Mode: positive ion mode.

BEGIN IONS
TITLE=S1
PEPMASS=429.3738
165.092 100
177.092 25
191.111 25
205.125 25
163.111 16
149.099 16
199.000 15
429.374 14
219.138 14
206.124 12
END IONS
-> The ion is C29H49O2+. This scan alone may not settle the call. tR 13.5 min.

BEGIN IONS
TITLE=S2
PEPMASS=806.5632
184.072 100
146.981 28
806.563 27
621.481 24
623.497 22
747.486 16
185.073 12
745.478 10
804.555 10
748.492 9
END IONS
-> Ion C46H81NO8P+, likely [M+H]+ of C46H80NO8P; structure open. tR 13.6 min.
Assigned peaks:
- m/z 806.563 C46H81NO8P+ precursor
- m/z 748.492 C42H71NO8P+ loss of C4H10
- m/z 184.072 C5H15NO4P+

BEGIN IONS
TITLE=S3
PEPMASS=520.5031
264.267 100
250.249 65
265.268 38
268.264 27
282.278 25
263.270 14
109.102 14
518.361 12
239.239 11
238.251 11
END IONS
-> The ion is C34H66NO2+. This scan alone may not settle the call. tR 13.6 min.

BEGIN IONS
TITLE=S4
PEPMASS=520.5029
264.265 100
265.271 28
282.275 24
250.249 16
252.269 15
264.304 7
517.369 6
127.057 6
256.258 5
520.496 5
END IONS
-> The ion is C34H66NO2+. This scan alone may not settle the call. Some main peaks are unassigned, so the spectrum may be mixed. tR 13.6 min.

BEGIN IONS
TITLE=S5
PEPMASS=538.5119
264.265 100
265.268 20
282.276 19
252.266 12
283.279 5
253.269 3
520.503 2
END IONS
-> Tentative composition C34H66NO3+. What was isolated is the M+2 isotope of that ion. tR 13.6 min.

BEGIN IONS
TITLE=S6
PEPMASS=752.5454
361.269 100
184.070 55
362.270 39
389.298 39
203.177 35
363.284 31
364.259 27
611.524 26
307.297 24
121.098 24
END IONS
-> Mass differences fit C2H8NO4P to 611.524. No formula scored well. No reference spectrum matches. tR 13.7 min.

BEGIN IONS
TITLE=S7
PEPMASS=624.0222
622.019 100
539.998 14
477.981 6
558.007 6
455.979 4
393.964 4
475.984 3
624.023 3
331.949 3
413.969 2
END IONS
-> Reads as inorganic or metal-containing ion. tR 13.7 min.

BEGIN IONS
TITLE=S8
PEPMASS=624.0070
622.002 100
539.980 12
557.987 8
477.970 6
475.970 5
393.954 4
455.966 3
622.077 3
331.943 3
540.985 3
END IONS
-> Reads as inorganic or metal-containing ion. tR 14.5 min.

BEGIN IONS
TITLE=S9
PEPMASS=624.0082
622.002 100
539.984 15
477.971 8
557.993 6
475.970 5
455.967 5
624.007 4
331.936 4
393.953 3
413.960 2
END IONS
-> Reads as inorganic or metal-containing ion. tR 14.6 min.

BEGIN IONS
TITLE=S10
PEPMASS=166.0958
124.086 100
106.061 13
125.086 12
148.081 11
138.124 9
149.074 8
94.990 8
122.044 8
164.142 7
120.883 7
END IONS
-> Ion C8H12N3O+, likely [M+H]+ of C8H11N3O; structure open. This scan alone may not settle the call. tR 16.2 min.
Assigned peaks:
- m/z 124.086 C6H10N3+ loss of C2H2O

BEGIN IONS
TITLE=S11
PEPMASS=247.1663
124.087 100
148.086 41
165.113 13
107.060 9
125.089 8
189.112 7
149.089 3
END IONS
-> Tentative composition C12H19N6+. tR 16.3 min.
Assigned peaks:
- m/z 189.112 C10H13N4+ loss of C2H6N2
- m/z 165.113 C8H13N4+ loss of C4H6N2
- m/z 148.086 C8H10N3+ loss of C4H9N3
- m/z 124.087 C6H10N3+ loss of C6H9N3
- m/z 107.060 C6H7N2+ loss of C6H12N4

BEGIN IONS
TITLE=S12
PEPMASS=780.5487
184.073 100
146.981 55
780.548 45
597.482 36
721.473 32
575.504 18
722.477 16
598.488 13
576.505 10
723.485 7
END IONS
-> Tentative composition C42H80NNaO8P+. Class: Glycerophospholipids. tR 16.3 min.
Assigned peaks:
- m/z 780.548 C42H80NNaO8P+ precursor
- m/z 723.485 C39H73NaO8P+ loss of C3H7N
- m/z 721.473 C39H71NaO8P+ loss of C3H9N
- m/z 598.488 C33H70NNaO4P+ loss of C9H10O4
- m/z 146.981 C2H5NaO4P+

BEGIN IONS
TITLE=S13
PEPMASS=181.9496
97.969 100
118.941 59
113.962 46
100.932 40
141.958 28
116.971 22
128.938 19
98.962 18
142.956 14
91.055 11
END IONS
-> Reads as inorganic or metal-containing ion. This scan alone may not settle the call. tR 16.5 min.

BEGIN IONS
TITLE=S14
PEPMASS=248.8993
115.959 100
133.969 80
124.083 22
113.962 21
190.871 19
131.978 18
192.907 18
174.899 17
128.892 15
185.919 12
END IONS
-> Mass differences fit C2H2O3 to 174.899. No formula scored well. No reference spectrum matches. tR 16.7 min.

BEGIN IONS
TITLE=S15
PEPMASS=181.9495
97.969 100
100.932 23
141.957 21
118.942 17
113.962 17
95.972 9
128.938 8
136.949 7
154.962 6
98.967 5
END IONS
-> Reads as inorganic or metal-containing ion. tR 16.7 min.

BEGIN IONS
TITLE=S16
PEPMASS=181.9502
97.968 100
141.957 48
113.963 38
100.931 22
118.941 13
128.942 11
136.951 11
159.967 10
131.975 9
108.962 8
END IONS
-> Reads as inorganic or metal-containing ion. tR 16.7 min.

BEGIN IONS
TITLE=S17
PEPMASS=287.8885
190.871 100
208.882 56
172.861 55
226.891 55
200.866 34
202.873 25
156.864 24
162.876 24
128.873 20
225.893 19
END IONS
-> Reads as inorganic or metal-containing ion. This scan alone may not settle the call. tR 17.0 min.

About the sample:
Sample origin: Homo sapiens
Instrument: maXis
Preparation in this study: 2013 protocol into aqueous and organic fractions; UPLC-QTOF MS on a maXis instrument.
Method: aqueous extract, maXis
Material: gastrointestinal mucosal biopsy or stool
Data set: Human dataset
Repository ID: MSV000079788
